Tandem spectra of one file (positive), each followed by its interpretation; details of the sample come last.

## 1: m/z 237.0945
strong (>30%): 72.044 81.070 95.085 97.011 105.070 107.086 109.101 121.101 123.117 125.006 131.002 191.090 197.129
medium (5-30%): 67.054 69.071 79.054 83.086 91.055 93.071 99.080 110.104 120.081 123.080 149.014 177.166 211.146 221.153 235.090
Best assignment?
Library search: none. No confident formula. Neutral losses: CH2O2 to 191.090. Small ions: 123.117 C9H15+, 121.101 C9H13+, 109.101 C8H13+, 107.086 C8H11+, 105.070 C8H9+, 95.085 C7H11+, 93.071 C7H9+, 91.055 C7H7+, 83.086 C6H11+, 81.070 C6H9+, 79.054 C6H7+, 72.044 C3H6NO+, 67.054 C5H7+. Possible markers: 91.055 (benzyl or tropylium). Retention 18.3 min.

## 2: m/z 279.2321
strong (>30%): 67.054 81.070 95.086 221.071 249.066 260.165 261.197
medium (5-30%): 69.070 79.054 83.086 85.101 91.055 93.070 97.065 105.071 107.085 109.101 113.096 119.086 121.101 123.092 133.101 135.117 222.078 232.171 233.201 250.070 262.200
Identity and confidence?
Composition C18H31O2+; not identified further. Some main peaks are unassigned, so the spectrum may be mixed. Retention 18.2 min.

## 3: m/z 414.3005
strong (>30%): 107.086 [C8H11+] 109.102 [C8H13+] 199.149 [C15H19+] 201.165 [C15H21+] 211.149 [C16H19+] 213.165 [C16H21+] 215.180 [C16H23+ (C10H17NO3 lost)] 225.164 [C17H21+ (C9H19NO3 lost)] 227.180 [C17H23+ (C9H17NO3 lost)] 229.159 [C16H21O+ (C10H19NO2 lost)] 241.196 [C18H25+ (C8H15NO3 lost)] 253.196 [C19H25+ (C7H15NO3 lost)] 255.211 [C19H27+ (C7H13NO3 lost)] 281.227 [C21H29+ (C5H11NO3 lost)] 321.259 [C24H33+ (C2H7NO3 lost)] 339.269 [C24H35O+ (C2H5NO2 lost)] 363.306 381.316
medium (5-30%): 76.039 [C2H6NO2+] 95.086 [C7H11+] 127.112 [C8H15O+] 135.117 [C10H15+] 185.133 [C14H17+] 229.196 [C17H25+ (C9H15NO3 lost)] 243.175 [C17H23O+ (C9H17NO2 lost)] 295.243 [C22H31+ (C4H9NO3 lost)] 399.327 414.302 [C26H40NO3+ precursor]
Best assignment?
Tentative composition C26H40NO3+. May be an in-source fragment. Confidence 0.88. Retention 17.7 min.

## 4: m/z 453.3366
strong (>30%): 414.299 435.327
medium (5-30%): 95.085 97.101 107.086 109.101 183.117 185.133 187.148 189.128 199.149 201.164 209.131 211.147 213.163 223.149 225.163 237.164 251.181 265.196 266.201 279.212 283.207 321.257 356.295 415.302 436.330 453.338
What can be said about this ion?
Tentative composition C30H45O3+. Retention 18.4 min.

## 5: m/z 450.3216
strong (>30%): 76.039 [C2H6NO2+] 201.164 [C15H21+] 215.180 [C16H23+] 321.258 [C24H33+ (C2H11NO5 lost)] 339.269 [C24H35O+ (C2H9NO4 lost)] 414.301 [C26H40NO3+ (2 H2O lost)] 415.305
medium (5-30%): 135.117 [C10H15+] 147.117 [C11H15+] 149.133 [C11H17+] 158.082 [C7H12NO3+ (*C(C)CCC(=O)NCC(=O)O)] 161.133 [C12H17+] 175.149 [C13H19+] 177.128 [C12H17O+] 187.149 [C14H19+] 189.164 [C14H21+] 211.149 [C16H19+] 213.164 [C16H21+] 227.180 [C17H23+] 229.159 [C16H21O+] 229.196 [C17H25+] 238.144 [C13H20NO3+] 239.180 [C18H23+] 243.211 [C18H27+] 252.160 [C14H22NO3+ (C12H22O2 lost)] 257.191 [C18H25O+ (C8H19NO4 lost)] 322.262 340.272
Annotation?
Likely Glycoursodeoxycholic acid, CC(CCC(=O)NCC(=O)O)C1CCC2C3C(O)CC4CC(O)CCC4(C)C3CCC12C (C26H43NO5, [M+H]+). Class: Steroids and steroid derivatives. Confidence 0.82. Retention 17.4 min.
Structure candidates for C26H43NO5 [M+H]+, most likely first: Glycoursodeoxycholic acid, CC(CCC(=O)NCC(=O)O)C1CCC2C3C(O)CC4CC(O)CCC4(C)C3CCC12C (0.82); glycodeoxycholic acid, CC(CCC(=O)NCC(=O)O)C1CCC2C3CCC4CC(O)CCC4(C)C3CC(O)C12C (0.03); none of these (0.15)

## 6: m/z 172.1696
strong (>30%): 60.044 [C2H6NO+ (C8H16 lost)] 116.107 [C6H14NO+ (*N(CCCC)C(C)=O)] 130.159 [C8H20N+ (C2H2O lost)] 172.170 [C10H22NO+ precursor]
medium (5-30%): 74.096 [C4H12N+ (C6H10O lost)] 117.111 131.163
weak (<5%): 57.070 [C4H9+ (*CCCC)] 72.044
What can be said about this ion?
Likely N,N-Dibutylacetamide, CCCCN(CCCC)C(C)=O (C10H21NO, [M+H]+). Confidence 0.71. Retention 17.9 min.
Structure candidates for C10H21NO [M+H]+, most likely first: N,N-Dibutylacetamide, CCCCN(CCCC)C(C)=O (0.71); none of these (0.29)

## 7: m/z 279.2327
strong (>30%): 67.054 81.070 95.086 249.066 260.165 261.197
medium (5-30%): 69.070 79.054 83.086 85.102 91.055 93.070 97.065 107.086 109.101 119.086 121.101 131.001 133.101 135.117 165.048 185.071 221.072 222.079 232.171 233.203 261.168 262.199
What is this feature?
Composition C18H31O2+; not identified further. Retention 18.3 min.

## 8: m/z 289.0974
strong (>30%): 185.071 [C11H9N2O+ (C7H4O lost)]
medium (5-30%): 167.061 [C11H7N2+ (C7H6O2 lost)] 186.074 195.056 [C12H7N2O+ (C6H6O lost)] 213.067 [C12H9N2O2+ (C6H4 lost)] 247.087 [C16H11N2O+ (C2H2O lost)] 289.098 [C18H13N2O2+ precursor]
weak (<5%): 95.086 168.064 214.069 265.097
Annotation?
Ion C18H13N2O2+, likely [M+H]+ of C18H12N2O2; structure open. Confidence 0.77. Retention 17.6 min.
Structure candidates for C18H12N2O2 [M+H]+, most likely first: Eudistomin y1, O=C(c1ccc(O)cc1)c1nccc2c1[nH]c1ccccc12 (0.45); none of these (0.55)

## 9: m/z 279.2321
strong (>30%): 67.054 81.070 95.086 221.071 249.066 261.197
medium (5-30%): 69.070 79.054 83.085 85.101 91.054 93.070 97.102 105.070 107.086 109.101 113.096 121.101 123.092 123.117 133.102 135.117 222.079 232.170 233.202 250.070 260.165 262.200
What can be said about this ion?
Composition C18H31O2+; not identified further. Some main peaks are unassigned, so the spectrum may be mixed. Retention 18.2 min.

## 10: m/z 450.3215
strong (>30%): 76.039 [C2H6NO2+] 201.164 [C15H21+] 215.180 [C16H23+] 321.258 [C24H33+ (C2H11NO5 lost)] 339.269 [C24H35O+ (C2H9NO4 lost)] 414.301 [C26H40NO3+ (2 H2O lost)] 415.305
medium (5-30%): 135.117 [C10H15+] 147.117 [C11H15+] 149.133 [C11H17+] 158.082 [C7H12NO3+ (*C(C)CCC(=O)NCC(=O)O)] 161.133 [C12H17+] 175.149 [C13H19+] 177.128 [C12H17O+] 189.164 [C14H21+] 199.149 [C15H19+] 211.149 [C16H19+] 213.164 [C16H21+] 227.180 [C17H23+] 229.159 [C16H21O+] 229.196 [C17H25+] 238.144 [C13H20NO3+] 239.180 [C18H23+] 243.211 [C18H27+] 252.160 [C14H22NO3+ (C12H22O2 lost)] 257.191 [C18H25O+ (C8H19NO4 lost)] 322.262 340.272
What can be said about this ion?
Likely Glycoursodeoxycholic acid, CC(CCC(=O)NCC(=O)O)C1CCC2C3C(O)CC4CC(O)CCC4(C)C3CCC12C (C26H43NO5, [M+H]+). Class: Steroids and steroid derivatives. Confidence 0.82. Retention 17.4 min.
Structure candidates for C26H43NO5 [M+H]+, most likely first: Glycoursodeoxycholic acid, CC(CCC(=O)NCC(=O)O)C1CCC2C3C(O)CC4CC(O)CCC4(C)C3CCC12C (0.82); glycodeoxycholic acid, CC(CCC(=O)NCC(=O)O)C1CCC2C3CCC4CC(O)CCC4(C)C3CC(O)C12C (0.03); none of these (0.15)

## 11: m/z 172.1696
strong (>30%): 60.044 [C2H6NO+ (C8H16 lost)] 116.107 [C6H14NO+ (*N(CCCC)C(C)=O)] 130.159 [C8H20N+ (C2H2O lost)] 172.170 [C10H22NO+ precursor]
medium (5-30%): 74.097 [C4H12N+ (C6H10O lost)] 117.111 131.163
weak (<5%): 57.070 [C4H9+ (*CCCC)] 72.044 86.096
What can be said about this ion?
Likely N,N-Dibutylacetamide, CCCCN(CCCC)C(C)=O (C10H21NO, [M+H]+). Confidence 0.70. Retention 17.9 min.
Structure candidates for C10H21NO [M+H]+, most likely first: N,N-Dibutylacetamide, CCCCN(CCCC)C(C)=O (0.70); none of these (0.30)

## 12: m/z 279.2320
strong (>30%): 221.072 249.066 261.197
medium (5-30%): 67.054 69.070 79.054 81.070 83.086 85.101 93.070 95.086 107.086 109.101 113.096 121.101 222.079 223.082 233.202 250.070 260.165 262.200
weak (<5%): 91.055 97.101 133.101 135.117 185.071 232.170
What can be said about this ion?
Composition C18H31O2+; not identified further. Some main peaks are unassigned, so the spectrum may be mixed. Retention 18.2 min.

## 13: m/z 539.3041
strong (>30%): 97.065 [C6H9O+] 187.148 [C14H19+] 199.148 [C15H19+] 201.164 [C15H21+] 205.159 [C14H21O+] 213.164 [C16H21+] 217.159 [C15H21O+] 231.175 [C16H23O+] 405.316 423.327 463.253 [C26H39O5S+ (C3H8O2 lost)] 521.293 [C29H45O6S+ (H2O lost)]
medium (5-30%): 95.085 [C7H11+] 107.086 [C8H11+] 119.085 [C9H11+] 121.102 [C9H13+] 159.117 [C12H15+] 173.133 [C13H17+] 175.148 [C13H19+] 184.074 [C9H12O4+•] 189.164 [C14H21+] 191.144 [C13H19O+] 211.147 219.175 [C15H23O+] 365.284 [C26H37O+ (C3H10O6S lost)] 371.211 [C16H35O7S+ (C13H12 lost)] 383.295 [C26H39O2+ (C3H8O5S lost)] 464.254
What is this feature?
Tentative composition C29H47O7S+. Confidence 0.85. Retention 18.3 min.

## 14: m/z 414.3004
strong (>30%): 201.164 [C15H21+] 215.180 [C16H23+ (C10H17NO3 lost)] 381.316
medium (5-30%): 76.039 [C2H6NO2+] 81.070 [C6H9+] 93.070 [C7H9+] 95.086 [C7H11+] 107.086 [C8H11+] 109.102 [C8H13+] 135.117 [C10H15+] 145.102 [C11H13+] 159.117 [C12H15+] 185.133 [C14H17+] 187.148 [C14H19+] 199.149 [C15H19+] 211.149 [C16H19+] 213.165 [C16H21+] 227.180 [C17H23+ (C9H17NO3 lost)] 239.180 [C18H23+ (C8H17NO3 lost)] 241.195 [C18H25+ (C8H15NO3 lost)] 253.196 [C19H25+ (C7H15NO3 lost)] 255.211 [C19H27+ (C7H13NO3 lost)] 281.227 [C21H29+ (C5H11NO3 lost)] 321.258 [C24H33+ (C2H7NO3 lost)] 339.269 [C24H35O+ (C2H5NO2 lost)] 363.306 382.319 399.327
What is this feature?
Tentative composition C26H40NO3+. May be an in-source fragment. Confidence 0.88. Retention 17.4 min.

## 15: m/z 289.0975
strong (>30%): 185.071 [C11H9N2O+ (C7H4O lost)] 247.087 [C16H11N2O+ (C2H2O lost)]
medium (5-30%): 81.070 95.086 167.060 [C11H7N2+ (C7H6O2 lost)] 186.074 195.056 [C12H7N2O+ (C6H6O lost)] 213.066 [C12H9N2O2+ (C6H4 lost)] 219.092 [C15H11N2+ (C3H2O2 lost)] 265.098 289.098 [C18H13N2O2+ precursor]
weak (<5%): 91.054 93.070 168.063 214.070
What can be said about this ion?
Ion C18H13N2O2+, likely [M+H]+ of C18H12N2O2; structure open. Confidence 0.76. Retention 17.7 min.
Structure candidates for C18H12N2O2 [M+H]+, most likely first: Eudistomin y1, O=C(c1ccc(O)cc1)c1nccc2c1[nH]c1ccccc12 (0.45); none of these (0.55)

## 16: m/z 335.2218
strong (>30%): 81.070 [C6H9+] 87.044 [C4H7O2+] 93.070 [C7H9+] 95.086 [C7H11+] 105.070 [C8H9+] 107.086 [C8H11+] 109.101 [C8H13+] 119.086 [C9H11+] 131.086 [C10H11+] 145.102 [C11H13+ (C9H18O4 lost)] 151.008 167.994 173.096 [C12H13O+ (C8H18O3 lost)] 187.112 [C13H15O+ (C7H16O3 lost)] 187.149 [C14H19+ (C6H12O4 lost)] 191.107 [C12H15O2+ (C8H16O2 lost)] 201.091 291.233 [C19H31O2+ (CO2 lost)] 301.217 320.078 333.204 335.221 [C20H31O4+ precursor]
medium (5-30%): 79.054 [C6H7+] 121.065 [C8H9O+] 121.101 [C9H13+] 123.081 [C8H11O+] 133.101 [C10H13+] 185.096
Annotation?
Ion C20H31O4+, likely [M+H]+ of C20H30O4; structure open. Confidence 0.82. Retention 18.3 min.

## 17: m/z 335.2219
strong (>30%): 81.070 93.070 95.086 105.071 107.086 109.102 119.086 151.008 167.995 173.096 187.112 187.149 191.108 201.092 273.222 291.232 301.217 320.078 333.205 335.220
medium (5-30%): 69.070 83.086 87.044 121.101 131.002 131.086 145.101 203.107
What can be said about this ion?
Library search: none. No confident formula. Neutral losses: CO2 to 291.232. Small ions: 145.101 C11H13+, 131.086 C10H11+, 121.101 C9H13+, 119.086 C9H11+, 109.102 C8H13+, 107.086 C8H11+, 105.071 C8H9+, 95.086 C7H11+, 93.070 C7H9+, 87.044 C4H7O2+, 83.086 C6H11+, 81.070 C6H9+, 69.070 C5H9+. Retention 18.3 min.

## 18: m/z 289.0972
strong (>30%): 167.061 [C11H7N2+ (C7H6O2 lost)] 185.071 [C11H9N2O+ (C7H4O lost)]
medium (5-30%): 186.074 195.055 [C12H7N2O+ (C6H6O lost)] 213.067 [C12H9N2O2+ (C6H4 lost)] 247.087 [C16H11N2O+ (C2H2O lost)] 265.098 289.098 [C18H13N2O2+ precursor]
weak (<5%): 81.070 95.086 168.064 214.070 219.092 [C15H11N2+ (C3H2O2 lost)]
Best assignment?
Ion C18H13N2O2+, likely [M+H]+ of C18H12N2O2; structure open. Confidence 0.77. Retention 17.7 min.
Structure candidates for C18H12N2O2 [M+H]+, most likely first: Eudistomin y1, O=C(c1ccc(O)cc1)c1nccc2c1[nH]c1ccccc12 (0.45); none of these (0.55)

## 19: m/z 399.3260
strong (>30%): 353.248 354.252 381.316 [C27H41O+ (H2O lost)]
medium (5-30%): 95.086 [C7H11+] 107.086 [C8H11+] 109.101 [C8H13+] 127.112 [C8H15O+] 145.102 [C11H13+] 159.118 [C12H15+] 185.133 [C14H17+] 199.149 [C15H19+] 201.163 203.143 [C14H19O+ (C13H24O lost)] 211.148 [C16H19+ (C11H24O2 lost)] 213.164 [C16H21+ (C11H22O2 lost)] 215.180 [C16H23+ (C11H20O2 lost)] 227.180 [C17H23+ (C10H20O2 lost)] 241.196 [C18H25+ (C9H18O2 lost)] 251.180 253.196 [C19H25+ (C8H18O2 lost)] 254.201 255.211 [C19H27+ (C8H16O2 lost)] 271.206 [C19H27O+ (C8H16O lost)] 281.227 [C21H29+ (C6H14O2 lost)] 297.185 363.306 [C27H39+ (2 H2O lost)] 364.308 382.319
Which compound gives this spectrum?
Composition C27H43O2+; not identified further. Confidence 0.98. Retention 17.7 min.

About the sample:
Instrument: maXis
Study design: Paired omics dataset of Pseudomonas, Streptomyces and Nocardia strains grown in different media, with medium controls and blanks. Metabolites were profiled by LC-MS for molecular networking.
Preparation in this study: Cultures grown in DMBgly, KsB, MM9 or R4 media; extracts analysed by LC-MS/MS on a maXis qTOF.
Run details: medium: KsB; run type: medium control
Title: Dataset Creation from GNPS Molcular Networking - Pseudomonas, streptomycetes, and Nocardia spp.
